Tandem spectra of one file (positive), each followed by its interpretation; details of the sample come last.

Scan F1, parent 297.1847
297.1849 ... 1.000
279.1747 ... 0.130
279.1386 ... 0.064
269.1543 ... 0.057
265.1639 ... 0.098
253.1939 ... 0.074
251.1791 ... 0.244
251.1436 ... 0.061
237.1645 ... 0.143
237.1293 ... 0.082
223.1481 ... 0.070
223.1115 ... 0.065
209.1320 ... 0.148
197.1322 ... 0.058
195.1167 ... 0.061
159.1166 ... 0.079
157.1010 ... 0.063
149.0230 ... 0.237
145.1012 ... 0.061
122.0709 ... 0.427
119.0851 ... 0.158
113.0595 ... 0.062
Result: Ion formula C20H25O2+; adduct and structure open. Retention time: 879 s.
Peaks:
  m/z 297.1849 C20H25O2+ precursor
  m/z 279.1747 C20H23O+
  m/z 253.1939 C19H25+
  m/z 251.1791 C19H23+
  m/z 251.1436 C18H19O+
  m/z 223.1481 C17H19+
  m/z 223.1115 C16H15O+
  m/z 209.1320 C16H17+
  m/z 197.1322 C15H17+
  m/z 195.1167 C15H15+
  m/z 159.1166 C12H15+
  m/z 157.1010 C12H13+
  m/z 145.1012 C11H13+
  m/z 119.0851 C9H11+
  m/z 113.0595 C6H9O2+

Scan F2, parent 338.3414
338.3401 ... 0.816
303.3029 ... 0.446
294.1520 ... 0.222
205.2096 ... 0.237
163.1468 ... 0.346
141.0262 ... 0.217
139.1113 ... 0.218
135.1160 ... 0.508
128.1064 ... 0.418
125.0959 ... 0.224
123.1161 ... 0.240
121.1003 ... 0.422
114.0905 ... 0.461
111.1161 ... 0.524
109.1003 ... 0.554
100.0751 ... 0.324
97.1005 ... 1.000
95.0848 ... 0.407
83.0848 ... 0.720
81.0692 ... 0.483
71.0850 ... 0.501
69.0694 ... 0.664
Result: A weak lead: FA 22:1 amide, C22H43NO, [M+H]+. Retention time: 1474 s.
Peaks:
  m/z 338.3401 C22H44NO+ precursor
  m/z 139.1113 C9H15O+
  m/z 135.1160 C10H15+
  m/z 128.1064 C7H14NO+
  m/z 125.0959 C8H13O+
  m/z 123.1161 C9H15+
  m/z 121.1003 C9H13+
  m/z 114.0905 C6H12NO+
  m/z 111.1161 C8H15+
  m/z 109.1003 C8H13+
  m/z 100.0751 C5H10NO+
  m/z 97.1005 C7H13+
  m/z 95.0848 C7H11+
  m/z 83.0848 C6H11+
  m/z 81.0692 C6H9+
  m/z 71.0850 C5H11+
  m/z 69.0694 C5H9+

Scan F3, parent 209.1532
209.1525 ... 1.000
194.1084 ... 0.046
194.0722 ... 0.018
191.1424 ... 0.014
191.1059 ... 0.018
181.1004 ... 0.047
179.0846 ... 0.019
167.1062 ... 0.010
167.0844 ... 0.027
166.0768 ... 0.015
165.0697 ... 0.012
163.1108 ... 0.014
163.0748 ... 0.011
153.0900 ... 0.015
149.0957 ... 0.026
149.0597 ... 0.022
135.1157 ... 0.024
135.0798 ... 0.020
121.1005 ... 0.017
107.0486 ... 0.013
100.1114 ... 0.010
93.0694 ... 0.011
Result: Ion formula C13H21O2+; adduct and structure open. Retention time: 1036 s.

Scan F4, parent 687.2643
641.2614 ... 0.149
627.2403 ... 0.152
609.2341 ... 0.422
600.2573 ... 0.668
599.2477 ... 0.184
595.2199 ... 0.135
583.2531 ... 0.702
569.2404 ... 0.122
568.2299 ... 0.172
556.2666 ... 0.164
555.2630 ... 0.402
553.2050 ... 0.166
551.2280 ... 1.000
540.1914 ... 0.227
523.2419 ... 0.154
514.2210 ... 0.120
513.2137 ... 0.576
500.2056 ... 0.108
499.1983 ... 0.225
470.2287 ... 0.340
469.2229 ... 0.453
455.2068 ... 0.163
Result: Ranked ion formulas (unconfirmed): C36H39N4O10+ 0.21. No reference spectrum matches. Retention time: 1144 s.

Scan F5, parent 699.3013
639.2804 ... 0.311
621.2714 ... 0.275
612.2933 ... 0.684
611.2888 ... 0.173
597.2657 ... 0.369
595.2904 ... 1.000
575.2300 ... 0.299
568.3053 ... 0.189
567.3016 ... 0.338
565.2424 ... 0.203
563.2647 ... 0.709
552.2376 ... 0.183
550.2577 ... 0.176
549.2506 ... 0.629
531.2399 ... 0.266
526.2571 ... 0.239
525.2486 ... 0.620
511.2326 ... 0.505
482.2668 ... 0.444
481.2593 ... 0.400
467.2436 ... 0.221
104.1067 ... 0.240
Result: Precursor loses C2H4O2 to 639.2804. By mass alone: 104.1067 C5H14NO+. Possible markers: 104.1067 (choline). Ranked ion formulas (unconfirmed): C38H43N4O9+ 0.25. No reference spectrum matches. Retention time: 1245 s.

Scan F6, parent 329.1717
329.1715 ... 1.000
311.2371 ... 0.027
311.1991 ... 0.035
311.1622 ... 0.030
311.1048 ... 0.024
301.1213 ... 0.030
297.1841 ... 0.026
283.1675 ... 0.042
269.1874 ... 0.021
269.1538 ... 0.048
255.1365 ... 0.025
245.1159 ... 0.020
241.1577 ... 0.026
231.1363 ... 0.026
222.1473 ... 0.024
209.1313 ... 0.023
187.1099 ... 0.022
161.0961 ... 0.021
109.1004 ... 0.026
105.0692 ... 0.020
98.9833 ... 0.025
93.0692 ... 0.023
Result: Best ion formula, uncertain: C18H26NaO4+. Retention time: 1007 s.
Peaks:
  m/z 329.1715 C18H26NaO4+ precursor
  m/z 311.1622 C18H24NaO3+
  m/z 269.1538 C18H21O2+
  m/z 245.1159 C15H17O3+
  m/z 241.1577 C17H21O+
  m/z 209.1313 C16H17+
  m/z 187.1099 C11H16NaO+
  m/z 161.0961 C11H13O+
  m/z 109.1004 C8H13+
  m/z 105.0692 C8H9+
  m/z 93.0692 C7H9+

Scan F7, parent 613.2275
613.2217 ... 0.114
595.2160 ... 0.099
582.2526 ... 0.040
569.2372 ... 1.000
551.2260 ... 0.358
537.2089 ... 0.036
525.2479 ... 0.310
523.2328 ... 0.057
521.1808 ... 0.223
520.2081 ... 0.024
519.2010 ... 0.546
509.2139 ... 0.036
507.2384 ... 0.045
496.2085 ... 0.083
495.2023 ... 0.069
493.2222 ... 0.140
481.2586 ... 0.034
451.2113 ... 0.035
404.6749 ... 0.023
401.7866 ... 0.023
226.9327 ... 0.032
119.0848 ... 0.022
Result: Precursor loses CO2 to 569.2372. Ranked ion formulas (unconfirmed): C30H39ClN2NaO8+ 0.11. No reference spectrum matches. Retention time: 1071 s.

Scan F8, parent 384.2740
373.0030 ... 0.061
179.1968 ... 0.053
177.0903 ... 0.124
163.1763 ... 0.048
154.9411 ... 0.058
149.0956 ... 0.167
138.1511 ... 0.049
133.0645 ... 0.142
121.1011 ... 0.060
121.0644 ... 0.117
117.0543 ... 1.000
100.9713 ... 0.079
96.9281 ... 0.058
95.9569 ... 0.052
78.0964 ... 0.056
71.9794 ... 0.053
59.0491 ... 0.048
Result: Best ion formula, uncertain: C21H38NO5+. Retention time: 1197 s.
Peaks:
  m/z 177.0903 C11H13O2+
  m/z 149.0956 C10H13O+
  m/z 133.0645 C9H9O+
  m/z 121.1011 C9H13+
  m/z 121.0644 C8H9O+
  m/z 117.0543 C5H9O3+
  m/z 59.0491 C3H7O+

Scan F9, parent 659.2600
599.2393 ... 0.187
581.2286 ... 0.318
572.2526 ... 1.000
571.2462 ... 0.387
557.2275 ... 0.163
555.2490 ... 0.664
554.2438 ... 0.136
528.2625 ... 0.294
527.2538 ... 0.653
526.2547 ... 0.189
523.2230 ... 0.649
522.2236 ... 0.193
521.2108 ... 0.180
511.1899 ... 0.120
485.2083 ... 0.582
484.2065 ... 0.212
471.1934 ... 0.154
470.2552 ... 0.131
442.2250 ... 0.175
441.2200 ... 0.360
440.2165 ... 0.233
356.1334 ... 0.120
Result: Precursor loses C2H4O2 to 599.2393. Ranked ion formulas (unconfirmed): C39H40NaO8+ 0.35. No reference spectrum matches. Retention time: 1180 s.

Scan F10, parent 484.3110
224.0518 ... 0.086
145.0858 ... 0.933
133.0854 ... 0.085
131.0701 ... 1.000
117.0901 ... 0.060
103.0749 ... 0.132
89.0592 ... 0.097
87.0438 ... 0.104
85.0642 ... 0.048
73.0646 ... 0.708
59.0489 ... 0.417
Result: Likely formula C22H42O10 ([M+NH4]+, ion C22H46NO10+). Retention time: 842 s.
Peaks:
  m/z 145.0858 C7H13O3+
  m/z 133.0854 C6H13O3+
  m/z 131.0701 C6H11O3+
  m/z 117.0901 C6H13O2+
  m/z 103.0749 C5H11O2+
  m/z 89.0592 C4H9O2+
  m/z 87.0438 C4H7O2+
  m/z 85.0642 C5H9O+
  m/z 73.0646 C4H9O+
  m/z 59.0489 C3H7O+

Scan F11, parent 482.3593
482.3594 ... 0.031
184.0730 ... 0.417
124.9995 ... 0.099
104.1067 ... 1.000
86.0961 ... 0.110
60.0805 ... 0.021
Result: Probably LPC O-16:0, C24H52NO6P, as [M+H]+. Retention time: 1110 s.
Peaks:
  m/z 482.3594 C24H53NO6P+ precursor
  m/z 184.0730 C5H15NO4P+
  m/z 124.9995 C2H6O4P+
  m/z 104.1067 C5H14NO+
  m/z 86.0961 C5H12N+

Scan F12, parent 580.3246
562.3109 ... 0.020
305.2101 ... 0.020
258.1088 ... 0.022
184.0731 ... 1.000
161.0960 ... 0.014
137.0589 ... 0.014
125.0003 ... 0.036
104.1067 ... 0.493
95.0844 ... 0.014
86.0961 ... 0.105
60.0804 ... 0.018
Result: By mass alone: 104.1067 C5H14NO+, 86.0961 C5H12N+. Possible markers: 104.1067 (choline). Ranked ion formulas (unconfirmed): C34H46NO7+ 0.45. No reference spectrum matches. Retention time: 779 s.

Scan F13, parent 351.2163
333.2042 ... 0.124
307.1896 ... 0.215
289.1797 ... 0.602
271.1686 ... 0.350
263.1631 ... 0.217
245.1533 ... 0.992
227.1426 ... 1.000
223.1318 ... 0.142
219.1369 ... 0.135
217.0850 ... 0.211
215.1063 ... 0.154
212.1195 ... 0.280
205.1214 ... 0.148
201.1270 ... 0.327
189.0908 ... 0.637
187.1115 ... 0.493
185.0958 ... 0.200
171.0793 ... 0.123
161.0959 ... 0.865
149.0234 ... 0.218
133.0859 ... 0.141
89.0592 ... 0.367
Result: Likely formula C20H30O5 ([M+H]+, ion C20H31O5+). Retention time: 781 s.
Peaks:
  m/z 307.1896 C18H27O4+
  m/z 289.1797 C18H25O3+
  m/z 271.1686 C18H23O2+
  m/z 263.1631 C16H23O3+
  m/z 245.1533 C16H21O2+
  m/z 223.1318 C13H19O3+
  m/z 219.1369 C14H19O2+
  m/z 205.1214 C13H17O2+
  m/z 201.1270 C14H17O+
  m/z 189.0908 C12H13O2+
  m/z 187.1115 C13H15O+
  m/z 185.0958 C13H13O+
  m/z 171.0793 C12H11O+
  m/z 161.0959 C11H13O+
  m/z 149.0234 C8H5O3+

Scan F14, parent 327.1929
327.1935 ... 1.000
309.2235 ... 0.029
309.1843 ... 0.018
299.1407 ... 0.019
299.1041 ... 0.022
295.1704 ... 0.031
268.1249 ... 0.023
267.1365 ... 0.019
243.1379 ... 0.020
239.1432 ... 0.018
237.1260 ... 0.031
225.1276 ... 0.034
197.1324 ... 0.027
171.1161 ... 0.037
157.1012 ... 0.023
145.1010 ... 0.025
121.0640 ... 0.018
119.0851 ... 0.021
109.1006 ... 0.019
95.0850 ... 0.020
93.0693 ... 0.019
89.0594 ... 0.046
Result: Best ion formula, uncertain: C19H28NaO3+. Another ion of the same compound would help confirm this. Retention time: 1020 s.
Peaks:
  m/z 327.1935 C19H28NaO3+ precursor
  m/z 243.1379 C16H19O2+
  m/z 239.1432 C17H19O+
  m/z 225.1276 C16H17O+
  m/z 197.1324 C15H17+
  m/z 171.1161 C13H15+
  m/z 157.1012 C12H13+
  m/z 145.1010 C11H13+
  m/z 121.0640 C8H9O+
  m/z 119.0851 C9H11+
  m/z 109.1006 C8H13+
  m/z 95.0850 C7H11+
  m/z 93.0693 C7H9+

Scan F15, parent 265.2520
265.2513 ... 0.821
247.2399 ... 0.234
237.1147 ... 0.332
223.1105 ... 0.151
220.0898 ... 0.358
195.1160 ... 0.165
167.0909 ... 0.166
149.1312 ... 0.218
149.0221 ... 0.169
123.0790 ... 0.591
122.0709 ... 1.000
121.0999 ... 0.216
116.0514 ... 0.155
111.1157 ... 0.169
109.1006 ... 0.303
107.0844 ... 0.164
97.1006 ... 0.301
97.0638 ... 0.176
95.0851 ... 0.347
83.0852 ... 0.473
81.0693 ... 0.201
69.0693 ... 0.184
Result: Best ion formula, uncertain: C18H33O+. Retention time: 1241 s.

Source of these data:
Source given for the study: environmental samples
MS platform: Q Exactive
Preparation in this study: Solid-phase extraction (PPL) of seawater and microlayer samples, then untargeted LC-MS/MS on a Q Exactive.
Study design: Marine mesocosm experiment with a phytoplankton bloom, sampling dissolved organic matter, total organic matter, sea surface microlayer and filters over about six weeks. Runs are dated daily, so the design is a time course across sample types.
Sample metadata: material: dissolved organic matter; setting: seaspray mesocosm; extract: solid-phase extraction (PPL)
Title: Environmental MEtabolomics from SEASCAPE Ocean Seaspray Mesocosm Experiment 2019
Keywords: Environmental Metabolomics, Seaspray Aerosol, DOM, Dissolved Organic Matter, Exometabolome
